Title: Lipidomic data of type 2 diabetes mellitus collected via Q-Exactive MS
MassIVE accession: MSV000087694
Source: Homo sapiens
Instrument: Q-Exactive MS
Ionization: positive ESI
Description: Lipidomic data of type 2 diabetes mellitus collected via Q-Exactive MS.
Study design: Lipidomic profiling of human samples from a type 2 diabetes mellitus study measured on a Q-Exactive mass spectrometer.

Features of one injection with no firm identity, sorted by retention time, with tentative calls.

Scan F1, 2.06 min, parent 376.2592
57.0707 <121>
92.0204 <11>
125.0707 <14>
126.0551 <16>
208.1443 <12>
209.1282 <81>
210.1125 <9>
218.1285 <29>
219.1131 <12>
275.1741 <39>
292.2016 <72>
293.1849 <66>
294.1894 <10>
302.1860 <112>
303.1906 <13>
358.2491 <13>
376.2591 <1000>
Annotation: Losses from the precursor: H2O to 358.2491. Fragment formulas: 218.1285 C12H16N3O+, 209.1282 C11H17N2O2+, 126.0551 C6H8NO2+, 57.0707 C4H9+. [M+H]+ of C21H33N3O3, probably CC(C)(C)C(=O)Nc1cc(NC(=O)C(C)(C)C)cc(NC(=O)C(C)(C)C)c1.

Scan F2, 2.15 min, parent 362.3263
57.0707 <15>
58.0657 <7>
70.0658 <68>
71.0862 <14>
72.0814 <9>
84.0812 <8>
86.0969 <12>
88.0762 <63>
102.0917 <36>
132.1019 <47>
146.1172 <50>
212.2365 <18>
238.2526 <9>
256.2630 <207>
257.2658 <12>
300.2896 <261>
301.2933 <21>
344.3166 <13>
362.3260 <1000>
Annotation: The ion is C20H44NO4+.

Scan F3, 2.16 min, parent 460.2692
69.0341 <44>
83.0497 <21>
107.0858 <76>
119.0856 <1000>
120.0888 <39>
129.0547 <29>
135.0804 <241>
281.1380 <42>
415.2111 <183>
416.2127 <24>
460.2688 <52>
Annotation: By mass alone: 135.0804 C9H11O+, 119.0856 C9H11+, 107.0858 C8H11+. No confident formula. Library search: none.

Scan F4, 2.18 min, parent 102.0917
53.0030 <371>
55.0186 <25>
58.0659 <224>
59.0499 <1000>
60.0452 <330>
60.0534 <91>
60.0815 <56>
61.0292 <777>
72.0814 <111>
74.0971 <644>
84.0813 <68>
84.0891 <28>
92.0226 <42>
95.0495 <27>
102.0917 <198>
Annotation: Losses from the precursor: CO to 74.0971, CH2O to 72.0814, C3H6 to 60.0452. Fragments: 84.0813 C5H10N+, 74.0971 C4H12N+, 72.0814 C4H10N+, 60.0452 C2H6NO+, 59.0499 C3H7O+, 58.0659 C3H8N+. Tentative composition C5H12NO+.

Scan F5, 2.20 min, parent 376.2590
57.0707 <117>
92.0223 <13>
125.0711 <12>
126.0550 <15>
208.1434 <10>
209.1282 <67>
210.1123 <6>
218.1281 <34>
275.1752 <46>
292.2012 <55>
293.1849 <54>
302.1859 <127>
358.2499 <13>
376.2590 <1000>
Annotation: Losses from the precursor: H2O to 358.2499. The ion is C21H34N3O3+.

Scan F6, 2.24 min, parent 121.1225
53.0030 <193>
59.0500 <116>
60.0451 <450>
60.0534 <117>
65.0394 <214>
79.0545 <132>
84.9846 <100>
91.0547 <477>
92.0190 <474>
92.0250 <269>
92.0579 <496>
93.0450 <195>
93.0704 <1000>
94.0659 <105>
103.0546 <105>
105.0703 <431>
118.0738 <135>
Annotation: No confident formula. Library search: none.

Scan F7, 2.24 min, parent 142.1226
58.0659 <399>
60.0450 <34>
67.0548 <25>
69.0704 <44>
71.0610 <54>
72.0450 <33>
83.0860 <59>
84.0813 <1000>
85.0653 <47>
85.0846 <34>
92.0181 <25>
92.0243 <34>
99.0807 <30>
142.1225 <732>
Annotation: Likely formula C8H15NO ([M+H]+, ion C8H16NO+).

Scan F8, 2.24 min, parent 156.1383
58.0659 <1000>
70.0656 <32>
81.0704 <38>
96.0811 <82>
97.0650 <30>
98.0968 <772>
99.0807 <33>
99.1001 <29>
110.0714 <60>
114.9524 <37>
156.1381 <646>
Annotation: Tentatively Triacetonamine, CC1(C)CC(=O)CC(C)(C)N1 (C9H17NO, [M+H]+).
Structure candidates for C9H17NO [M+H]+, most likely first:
- 0.66 Triacetonamine, CC1(C)CC(=O)CC(C)(C)N1
- 0.34 not listed

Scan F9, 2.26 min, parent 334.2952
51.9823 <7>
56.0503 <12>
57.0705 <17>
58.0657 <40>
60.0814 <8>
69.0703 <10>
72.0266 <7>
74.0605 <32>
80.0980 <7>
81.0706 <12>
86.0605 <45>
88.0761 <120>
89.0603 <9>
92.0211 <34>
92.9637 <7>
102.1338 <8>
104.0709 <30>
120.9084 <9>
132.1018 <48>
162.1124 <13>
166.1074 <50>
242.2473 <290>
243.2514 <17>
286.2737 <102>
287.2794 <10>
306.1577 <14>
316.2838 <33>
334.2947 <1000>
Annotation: Likely formula C18H39NO4 ([M+H]+, ion C18H40NO4+).

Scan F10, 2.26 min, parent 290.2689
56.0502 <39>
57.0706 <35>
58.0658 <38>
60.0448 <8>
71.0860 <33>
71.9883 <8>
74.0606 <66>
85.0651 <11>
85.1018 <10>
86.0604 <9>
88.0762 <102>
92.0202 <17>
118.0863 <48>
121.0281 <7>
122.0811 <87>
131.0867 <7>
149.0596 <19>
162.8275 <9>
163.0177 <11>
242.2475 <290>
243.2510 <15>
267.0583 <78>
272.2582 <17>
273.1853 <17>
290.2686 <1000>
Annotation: Main product ions: 122.0811 C4H12NO3+, 118.0863 C5H12NO2+, 88.0762 C4H10NO+, 74.0606 C3H8NO+. Likely formula C16H35NO3 ([M+H]+, ion C16H36NO3+). Likely class: Organonitrogen compounds.
Structure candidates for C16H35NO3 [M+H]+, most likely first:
- 0.49 N,N-bis(2-hydroxyethyl)dodecan-1-amine oxide, CCCCCCCCCCCC[N+]([O-])(CCO)CCO
- 0.51 not listed

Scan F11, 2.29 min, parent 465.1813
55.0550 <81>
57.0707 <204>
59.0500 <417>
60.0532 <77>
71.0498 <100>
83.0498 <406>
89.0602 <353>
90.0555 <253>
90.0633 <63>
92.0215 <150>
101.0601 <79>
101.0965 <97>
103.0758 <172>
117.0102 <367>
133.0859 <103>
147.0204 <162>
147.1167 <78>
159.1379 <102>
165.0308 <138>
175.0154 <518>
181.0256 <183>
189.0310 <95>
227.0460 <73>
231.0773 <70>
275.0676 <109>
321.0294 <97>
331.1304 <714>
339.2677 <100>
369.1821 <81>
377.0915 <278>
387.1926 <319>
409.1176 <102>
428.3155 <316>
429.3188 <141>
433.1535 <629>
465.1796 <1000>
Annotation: By mass alone: 90.0555 C3H8NO2+, 89.0602 C4H9O2+, 83.0498 C5H7O+. No confident formula. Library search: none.

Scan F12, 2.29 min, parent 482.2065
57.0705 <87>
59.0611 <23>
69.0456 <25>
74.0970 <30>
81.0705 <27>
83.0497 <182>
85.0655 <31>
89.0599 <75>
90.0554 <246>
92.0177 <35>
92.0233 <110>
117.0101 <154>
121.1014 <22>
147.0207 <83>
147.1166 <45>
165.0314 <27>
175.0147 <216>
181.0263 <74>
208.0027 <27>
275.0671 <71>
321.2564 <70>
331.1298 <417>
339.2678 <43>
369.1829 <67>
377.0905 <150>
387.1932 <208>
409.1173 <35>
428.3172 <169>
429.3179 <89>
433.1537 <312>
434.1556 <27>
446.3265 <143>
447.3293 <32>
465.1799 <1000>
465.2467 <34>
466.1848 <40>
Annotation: Tentative composition C20H38NO8P2+. This scan alone may not settle the call.

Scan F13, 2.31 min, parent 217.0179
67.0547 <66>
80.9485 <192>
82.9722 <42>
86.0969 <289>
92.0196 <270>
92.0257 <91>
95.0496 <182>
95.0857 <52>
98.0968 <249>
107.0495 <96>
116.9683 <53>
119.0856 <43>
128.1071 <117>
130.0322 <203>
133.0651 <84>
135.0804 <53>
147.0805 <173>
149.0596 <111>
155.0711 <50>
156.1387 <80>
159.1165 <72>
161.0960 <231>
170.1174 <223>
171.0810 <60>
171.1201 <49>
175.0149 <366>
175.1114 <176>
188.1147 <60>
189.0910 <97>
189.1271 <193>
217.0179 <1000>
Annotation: By mass alone: 107.0495 C7H7O+, 95.0496 C6H7O+, 67.0547 C5H7+. No confident formula. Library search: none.

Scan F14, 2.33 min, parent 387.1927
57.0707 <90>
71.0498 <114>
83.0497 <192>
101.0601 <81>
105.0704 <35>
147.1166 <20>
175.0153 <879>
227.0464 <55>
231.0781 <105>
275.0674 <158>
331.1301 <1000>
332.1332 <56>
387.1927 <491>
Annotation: Fragments: 331.1301 C17H19N2O5+, 83.0497 C5H7O+. Tentative composition C21H27N2O5+.

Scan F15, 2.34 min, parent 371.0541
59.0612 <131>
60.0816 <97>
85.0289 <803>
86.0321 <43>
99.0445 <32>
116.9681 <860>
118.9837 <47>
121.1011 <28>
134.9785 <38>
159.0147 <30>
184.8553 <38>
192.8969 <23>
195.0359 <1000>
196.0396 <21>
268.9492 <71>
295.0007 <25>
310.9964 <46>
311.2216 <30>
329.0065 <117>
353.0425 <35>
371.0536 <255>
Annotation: Reads as metal adduct ion.
